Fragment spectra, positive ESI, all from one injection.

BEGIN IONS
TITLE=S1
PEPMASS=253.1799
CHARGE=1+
95.086 20 C7H11+
97.065 19 C6H9O+
109.065 12 C7H9O+
109.101 11 C8H13+
111.081 34 C7H11O+
121.101 11 C9H13+
123.044 23 C7H7O2+
123.081 13 C8H11O+
141.055 41 C7H9O3+
141.091 12 C8H13O2+
151.076 28 C9H11O2+
165.055 18
167.107 51 C10H15O2+
169.086 36 C9H13O3+
179.107 15 C11H15O2+
179.143 36 C12H19O+
197.117 100 C11H17O3+
197.154 12 C12H21O2+
207.138 19 C13H19O2+
211.133 41 C12H19O3+
238.116 13
253.180 29 precursor
END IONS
C15H25O3+; most likely C15H24O3 as [M+H]+. No structure assigned. Confidence 0.72. RT 9.9 min.

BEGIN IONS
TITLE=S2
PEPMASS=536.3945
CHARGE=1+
81.070 3
93.070 3
95.049 3
95.086 4 C7H11+
105.070 2
107.049 8 C7H7O+
107.086 3
109.101 3
119.086 3
121.102 3
133.101 2
135.081 100 C9H11O+
156.102 2
238.180 4 C14H24NO2+
255.102 4
393.134 37
426.338 3
444.346 4
500.374 3
501.189 3
518.385 8 C31H52NO5+
536.395 91 precursor
END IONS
Ion formula probably C31H54NO6+. Confidence 0.88. RT 10.0 min.

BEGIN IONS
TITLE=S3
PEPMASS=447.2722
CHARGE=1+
81.070 6 C6H9+
85.065 4 C5H9O+
93.070 6 C7H9+
95.086 6 C7H11+
105.070 4 C8H9+
107.086 6 C8H11+
109.065 5 C7H9O+
109.101 5 C8H13+
119.086 4 C9H11+
121.101 5 C9H13+
123.081 4 C8H11O+
133.101 5 C10H13+
145.101 5 C11H13+
147.117 4 C11H15+
159.117 4 C12H15+
223.064 17
225.043 20
227.023 4
321.168 8 C16H26NaO5+
359.029 7
429.259 9
447.273 100 precursor
END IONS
The ion is C24H40NaO6+. This ion alone may not settle the call. Confidence 0.98. RT 10.2 min.

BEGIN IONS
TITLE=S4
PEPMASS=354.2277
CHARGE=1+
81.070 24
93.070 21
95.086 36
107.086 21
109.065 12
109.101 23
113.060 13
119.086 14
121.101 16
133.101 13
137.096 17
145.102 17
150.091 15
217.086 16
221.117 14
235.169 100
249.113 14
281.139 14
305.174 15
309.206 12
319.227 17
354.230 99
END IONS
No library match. Tentative formulas, best first: C19H32NO5+, score 0.79. If C19H32NO5+: main product ions: 309.206 C18H29O4+, 281.139 C15H21O5+, 235.169 C15H23O2+, 221.117 C13H17O3+, 150.091 C9H12NO+, 145.102 C11H13+, 137.096 C9H13O+, 133.101 C10H13+, 121.101 C9H13+, 119.086 C9H11+, 113.060 C6H9O2+, 109.101 C8H13+, 109.065 C7H9O+, 107.086 C8H11+, 95.086 C7H11+, 93.070 C7H9+, 81.070 C6H9+. Losses from the precursor: CH3NO to 309.206. RT 10.2 min.

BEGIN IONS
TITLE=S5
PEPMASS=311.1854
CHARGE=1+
81.069 4
91.053 7
93.069 3
95.084 6
107.085 4
109.100 5
119.084 4
121.101 4 C9H13+
135.044 9 C8H7O2+
137.096 6 C9H13O+
145.102 4
159.117 3
161.096 5 C11H13O+
167.107 7 C10H15O2+
191.107 3
209.117 19 C12H17O3+
237.112 17 C13H17O4+
247.169 12 C16H23O2+
251.164 12 C15H23O3+
265.157 3
279.159 100 C16H23O4+
311.188 25 precursor
END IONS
C17H27O5+; most likely C17H26O5 as [M+H]+. No structure assigned. Confidence 0.89. RT 10.2 min.

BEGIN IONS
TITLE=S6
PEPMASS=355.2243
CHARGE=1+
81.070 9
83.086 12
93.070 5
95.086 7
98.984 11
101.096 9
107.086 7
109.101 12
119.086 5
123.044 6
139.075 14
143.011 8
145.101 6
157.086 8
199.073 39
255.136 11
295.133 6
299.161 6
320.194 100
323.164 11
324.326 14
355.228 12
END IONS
Ion formula probably C16H36O6P+. A better scan would help confirm this. Some main peaks are unassigned, so the spectrum may be mixed. RT 10.3 min.

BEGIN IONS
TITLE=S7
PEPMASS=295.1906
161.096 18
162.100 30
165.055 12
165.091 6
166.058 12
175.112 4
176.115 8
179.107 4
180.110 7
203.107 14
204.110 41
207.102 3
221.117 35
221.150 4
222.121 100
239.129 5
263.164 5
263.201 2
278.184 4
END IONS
C17H27O4+; most likely C17H26O4 as [M+H]+. No structure assigned. Some main peaks are unassigned, so the spectrum may be mixed. RT 10.3 min.

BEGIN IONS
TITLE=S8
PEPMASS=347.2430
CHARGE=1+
79.054 10 C6H7+
81.070 14 C6H9+
93.070 12 C7H9+
95.086 11 C7H11+
105.070 9 C8H9+
107.086 11 C8H11+
109.065 11 C7H9O+
109.102 11 C8H13+
119.085 12 C9H11+
121.102 11 C9H13+
123.081 11 C8H11O+
131.086 13 C10H11+
135.081 10 C9H11O+
143.107 100 C8H15O2+
145.101 11 C11H13+
149.096 19 C10H13O+
159.117 12 C12H15+
173.133 10 C13H17+
176.107 16
191.107 16
273.185 10
315.194 14
END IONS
Ion formula probably C18H35O6+. Confidence 0.57. RT 10.4 min.
Candidates for C18H34O6 [M+H]+, with the chance of each: CCC(CC)C(=O)OCCOCCOCCOC(=O)C(CC)CC 0.13 | not listed 0.87

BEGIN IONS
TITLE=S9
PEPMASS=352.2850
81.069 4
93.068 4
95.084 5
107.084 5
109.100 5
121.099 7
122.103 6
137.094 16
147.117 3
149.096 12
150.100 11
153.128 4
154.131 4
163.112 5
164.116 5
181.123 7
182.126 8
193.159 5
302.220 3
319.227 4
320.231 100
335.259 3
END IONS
Ion formula probably C21H38NO3+. Some main peaks are unassigned, so the spectrum may be mixed. RT 10.5 min.

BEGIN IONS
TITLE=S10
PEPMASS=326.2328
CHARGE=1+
81.070 5 C6H9+
131.107 8 C7H15O2+
133.101 9 C10H13+
161.096 79 C11H13O+
175.111 6 C12H15O+
186.222 4 C12H28N+
193.123 8 C12H17O2+
203.106 4
209.117 5 C12H17O3+
210.120 5
219.138 100
221.117 8
225.149 18 C13H21O3+
231.174 5 C16H23O+
238.116 7
249.186 9 C16H25O2+
253.144 5 C14H21O4+
277.180 14 C17H25O3+
281.211 37 C17H29O3+
291.196 23 C18H27O3+
295.190 4
309.207 30 C18H29O4+
END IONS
C18H32NO4+; most likely C18H28O4 as [M+NH4]+. No structure assigned. Confidence 0.94. RT 10.5 min.

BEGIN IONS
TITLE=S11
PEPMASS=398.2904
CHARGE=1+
89.060 17
107.086 16 C8H11+
109.101 27 C8H13+
121.065 31 C8H9O+
125.096 28 C8H13O+
153.091 15 C9H13O2+
163.075 29 C10H11O2+
165.091 15 C10H13O2+
203.128 44 C10H19O4+
209.119 36 C15H15N+•
233.154 14
237.113 51
249.112 18
250.116 46
251.118 58
255.123 15 C13H19O5+
268.126 17
269.129 30
289.180 61
311.186 34 C17H27O5+
321.207 100 C19H29O4+
357.147 17
END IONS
Ion formula probably C22H40NO5+. Confidence 0.66. RT 10.5 min.

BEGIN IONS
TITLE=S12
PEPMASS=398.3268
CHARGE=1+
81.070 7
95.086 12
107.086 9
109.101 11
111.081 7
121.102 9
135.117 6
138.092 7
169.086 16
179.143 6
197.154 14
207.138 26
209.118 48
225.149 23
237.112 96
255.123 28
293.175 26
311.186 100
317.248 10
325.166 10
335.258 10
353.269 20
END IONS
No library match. No confident formula. Losses from the precursor: C2H7N to 353.269. Low-mass fragments fit 169.086 C9H13O3+, 138.092 C8H12NO+, 135.117 C10H15+, 121.102 C9H13+, 111.081 C7H11O+, 109.101 C8H13+, 107.086 C8H11+, 95.086 C7H11+, 81.070 C6H9+. RT 10.6 min.

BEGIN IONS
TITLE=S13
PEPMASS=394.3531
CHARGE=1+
85.065 37 C5H9O+
85.101 41 C6H13+
87.044 15 C4H7O2+
89.060 95
99.080 6 C6H11O+
103.039 16 C4H7O3+
103.075 7 C5H11O2+
107.049 85 C7H7O+
107.070 7 C4H11O3+
113.096 11 C7H13O+
133.086 50
147.102 6 C7H15O3+
149.060 48
151.097 9 C6H15O4+
163.097 9 C7H15O4+
177.112 12
195.123 83 C8H19O5+
209.153 5 C13H21O2+
219.175 39
233.190 26
265.144 100
377.327 66 C21H45O5+
END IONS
Ion formula probably C21H48NO5+. Confidence 0.57. RT 10.7 min.
Candidates for C21H44O5 [M+NH4]+, with the chance of each: 2-[2-[2-(2-tridecoxyethoxy)ethoxy]ethoxy]ethanol, CCCCCCCCCCCCCOCCOCCOCCOCCO 0.29 | not listed 0.71

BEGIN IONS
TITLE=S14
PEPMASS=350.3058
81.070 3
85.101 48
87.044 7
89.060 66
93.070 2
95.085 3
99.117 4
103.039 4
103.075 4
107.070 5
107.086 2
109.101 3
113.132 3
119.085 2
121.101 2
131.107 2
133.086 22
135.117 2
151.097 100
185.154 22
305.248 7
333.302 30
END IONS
Ion formula probably C22H40NO2+. RT 10.7 min.

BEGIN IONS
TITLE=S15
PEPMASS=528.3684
81.070 11 C6H9+
83.086 7 C6H11+
89.060 17
93.070 12 C7H9+
95.085 7 C7H11+
97.101 6 C7H13+
107.086 10 C8H11+
121.101 9 C9H13+
131.049 9 C9H7O+
133.086 6
135.117 7 C10H15+
147.117 6 C11H15+
159.117 7 C12H15+
170.913 6
173.060 10 C11H9O2+
210.150 7 C12H20NO2+
233.152 8
311.259 100 C19H35O3+
409.242 7
447.254 16
465.302 9
465.404 7
END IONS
Ion formula probably C32H50NO5+. Confidence 0.52. RT 10.7 min.

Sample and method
Source given for the study: Ocean Environmental Samples
MS platform: Q Exactive
Setting: ocean, CCE P2107 cruise
Method: Q Exactive
Study: 220420 CCEP2107JA EnvMetabOrbi
